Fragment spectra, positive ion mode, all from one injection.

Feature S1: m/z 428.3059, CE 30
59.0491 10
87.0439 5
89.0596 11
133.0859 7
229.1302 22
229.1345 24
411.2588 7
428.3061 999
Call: Small ions: 133.0859 C6H13O3+, 89.0596 C4H9O2+, 87.0439 C4H7O2+, 59.0491 C3H7O+. Possible markers: 133.0859 (polyethylene glycol unit), 89.0596 (polyethylene glycol unit). No confident formula. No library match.

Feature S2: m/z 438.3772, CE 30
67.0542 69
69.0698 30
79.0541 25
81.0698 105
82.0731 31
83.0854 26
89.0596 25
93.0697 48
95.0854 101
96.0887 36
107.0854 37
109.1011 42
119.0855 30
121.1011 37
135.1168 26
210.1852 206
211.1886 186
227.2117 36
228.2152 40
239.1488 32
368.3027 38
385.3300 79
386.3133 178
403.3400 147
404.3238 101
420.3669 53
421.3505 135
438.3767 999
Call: Losses from the precursor: NH3 to 421.3505, H2O to 420.3669, H2O + NH3 to 403.3400. Small ions: 135.1168 C10H15+, 121.1011 C9H13+, 119.0855 C9H11+, 109.1011 C8H13+, 107.0854 C8H11+, 95.0854 C7H11+, 93.0697 C7H9+, 89.0596 C4H9O2+, 83.0854 C6H11+, 81.0698 C6H9+, 79.0541 C6H7+, 69.0698 C5H9+, 67.0542 C5H7+. No confident formula. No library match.

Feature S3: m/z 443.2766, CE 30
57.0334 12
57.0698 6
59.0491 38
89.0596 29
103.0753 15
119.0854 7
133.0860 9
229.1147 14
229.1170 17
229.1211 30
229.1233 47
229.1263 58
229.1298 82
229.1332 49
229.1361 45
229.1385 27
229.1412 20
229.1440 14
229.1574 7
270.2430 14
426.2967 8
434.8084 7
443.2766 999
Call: Small ions: 133.0860 C6H13O3+, 119.0854 C9H11+, 103.0753 C5H11O2+, 89.0596 C4H9O2+, 59.0491 C3H7O+, 57.0698 C4H9+, 57.0334 C3H5O+. Possible markers: 89.0596 (polyethylene glycol unit). No confident formula. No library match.

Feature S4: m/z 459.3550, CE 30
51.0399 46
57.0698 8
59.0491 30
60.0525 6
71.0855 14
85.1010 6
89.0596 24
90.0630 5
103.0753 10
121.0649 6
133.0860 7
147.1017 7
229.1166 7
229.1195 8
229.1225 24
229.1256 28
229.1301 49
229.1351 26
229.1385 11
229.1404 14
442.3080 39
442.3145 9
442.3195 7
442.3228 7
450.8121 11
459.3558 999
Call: Small ions: 147.1017 C7H15O3+, 133.0860 C6H13O3+, 121.0649 C8H9O+, 103.0753 C5H11O2+, 89.0596 C4H9O2+, 85.1010 C6H13+, 71.0855 C5H11+, 59.0491 C3H7O+, 57.0698 C4H9+. Possible markers: 89.0596 (polyethylene glycol unit). No confident formula. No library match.

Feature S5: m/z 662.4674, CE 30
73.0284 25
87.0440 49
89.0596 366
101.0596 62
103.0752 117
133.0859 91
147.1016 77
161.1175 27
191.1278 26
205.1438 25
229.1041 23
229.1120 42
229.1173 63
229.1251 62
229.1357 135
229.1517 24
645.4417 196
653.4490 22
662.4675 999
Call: Losses from the precursor: NH3 to 645.4417. Small ions: 161.1175 C8H17O3+, 147.1016 C7H15O3+, 133.0859 C6H13O3+, 103.0752 C5H11O2+, 101.0596 C5H9O2+, 89.0596 C4H9O2+, 87.0440 C4H7O2+, 73.0284 C3H5O2+. Possible markers: 133.0859 (polyethylene glycol unit), 89.0596 (polyethylene glycol unit). No confident formula. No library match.

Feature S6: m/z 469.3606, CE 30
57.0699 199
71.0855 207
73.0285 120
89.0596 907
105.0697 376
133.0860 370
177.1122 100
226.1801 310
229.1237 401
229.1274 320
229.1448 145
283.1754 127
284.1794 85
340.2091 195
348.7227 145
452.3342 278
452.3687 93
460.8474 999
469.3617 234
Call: Losses from the precursor: NH3 to 452.3342. Small ions: 133.0860 C6H13O3+, 105.0697 C8H9+, 89.0596 C4H9O2+, 73.0285 C3H5O2+, 71.0855 C5H11+, 57.0699 C4H9+. Possible markers: 133.0860 (polyethylene glycol unit), 89.0596 (polyethylene glycol unit). No confident formula. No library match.

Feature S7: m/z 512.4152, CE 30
89.0596 799 C4H9O2+
133.0859 364 C6H13O3+
229.1141 94
229.1329 647
327.2013 670 C14H31O8+
427.3035 159
495.3897 331 C26H55O8+
512.4157 999 C26H58NO8+ (precursor)
Call: Tentative composition C26H58NO8+. Estimated probability 0.69.
Possible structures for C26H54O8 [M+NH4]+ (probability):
- Dodecylheptaglycol, CCCCCCCCCCCCOCCOCCOCCOCCOCCOCCOCCO 0.42
- not listed 0.58

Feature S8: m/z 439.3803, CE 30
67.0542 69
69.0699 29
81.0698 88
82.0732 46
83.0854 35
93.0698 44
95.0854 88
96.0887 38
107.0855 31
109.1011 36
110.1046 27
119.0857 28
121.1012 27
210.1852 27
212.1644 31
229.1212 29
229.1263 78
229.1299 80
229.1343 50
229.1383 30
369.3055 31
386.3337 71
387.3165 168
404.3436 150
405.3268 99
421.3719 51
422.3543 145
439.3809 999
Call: Losses from the precursor: NH3 to 422.3543, H2O + NH3 to 404.3436. Small ions: 121.1012 C9H13+, 119.0857 C9H11+, 109.1011 C8H13+, 107.0855 C8H11+, 95.0854 C7H11+, 93.0698 C7H9+, 83.0854 C6H11+, 81.0698 C6H9+, 69.0699 C5H9+, 67.0542 C5H7+. No confident formula. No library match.

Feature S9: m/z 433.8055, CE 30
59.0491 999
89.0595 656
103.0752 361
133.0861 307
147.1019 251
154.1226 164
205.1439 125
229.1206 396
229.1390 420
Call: Small ions: 154.1226 C9H16NO+, 147.1019 C7H15O3+, 133.0861 C6H13O3+, 103.0752 C5H11O2+, 89.0595 C4H9O2+, 59.0491 C3H7O+. Possible markers: 133.0861 (polyethylene glycol unit), 89.0595 (polyethylene glycol unit). No confident formula. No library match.

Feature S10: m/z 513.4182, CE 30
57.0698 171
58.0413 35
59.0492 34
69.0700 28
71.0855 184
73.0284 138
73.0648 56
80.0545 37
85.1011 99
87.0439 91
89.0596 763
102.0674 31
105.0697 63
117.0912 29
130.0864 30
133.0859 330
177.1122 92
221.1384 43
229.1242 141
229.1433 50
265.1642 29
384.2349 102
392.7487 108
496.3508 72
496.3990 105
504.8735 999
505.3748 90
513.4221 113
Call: Small ions: 133.0859 C6H13O3+, 105.0697 C8H9+, 89.0596 C4H9O2+, 87.0439 C4H7O2+, 85.1011 C6H13+, 73.0648 C4H9O+, 73.0284 C3H5O2+, 71.0855 C5H11+, 57.0698 C4H9+. Possible markers: 133.0859 (polyethylene glycol unit), 89.0596 (polyethylene glycol unit). No confident formula. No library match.

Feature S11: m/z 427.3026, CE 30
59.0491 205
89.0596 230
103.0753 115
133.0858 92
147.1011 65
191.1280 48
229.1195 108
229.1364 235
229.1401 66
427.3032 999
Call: Small ions: 147.1011 C7H15O3+, 133.0858 C6H13O3+, 103.0753 C5H11O2+, 89.0596 C4H9O2+, 59.0491 C3H7O+. Possible markers: 133.0858 (polyethylene glycol unit), 89.0596 (polyethylene glycol unit). No confident formula. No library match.

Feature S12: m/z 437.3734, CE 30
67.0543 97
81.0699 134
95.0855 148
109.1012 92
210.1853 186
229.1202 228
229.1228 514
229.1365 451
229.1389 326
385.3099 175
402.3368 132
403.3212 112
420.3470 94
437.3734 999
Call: Losses from the precursor: NH3 to 420.3470, H2O + NH3 to 402.3368. Small ions: 109.1012 C8H13+, 95.0855 C7H11+, 81.0699 C6H9+, 67.0543 C5H7+. No confident formula. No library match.

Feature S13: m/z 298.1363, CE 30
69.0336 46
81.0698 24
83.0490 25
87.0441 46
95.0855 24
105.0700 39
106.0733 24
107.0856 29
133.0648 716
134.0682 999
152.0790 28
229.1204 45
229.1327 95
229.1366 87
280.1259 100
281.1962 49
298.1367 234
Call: The ion is C15H21O6+. What was isolated is the M+1 isotope of that ion.

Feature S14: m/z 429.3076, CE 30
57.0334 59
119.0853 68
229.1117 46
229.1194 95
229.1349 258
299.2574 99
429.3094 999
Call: Small ions: 119.0853 C9H11+, 57.0334 C3H5O+. No confident formula. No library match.

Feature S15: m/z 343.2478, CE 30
55.0542 116 C4H7+
57.0698 153 C4H9+
67.0542 186 C5H7+
69.0699 173 C5H9+
81.0699 279 C6H9+
83.0854 140 C6H11+
93.0698 136 C7H9+
95.0854 284 C7H11+
97.0647 114 C6H9O+
107.0854 107 C8H11+
109.1012 144 C8H13+
121.1011 145 C9H13+
135.1166 100 C10H15+
149.1328 96 C11H17+
229.1189 188
229.1267 440
229.1299 788
229.1388 234
233.1898 95 C16H25O+
251.2006 571 C16H27O2+
325.2372 614 C19H33O4+
343.2477 999 C19H35O5+ (precursor)
Call: Tentative composition C19H35O5+. Estimated probability 0.61.
Possible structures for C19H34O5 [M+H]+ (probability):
- 2,2,14,14-tetramethyl-8-oxopentadecanedioic acid, CC(C)(CCCCCC(=O)CCCCCC(C)(C)C(=O)O)C(=O)O 0.11
- not listed 0.89
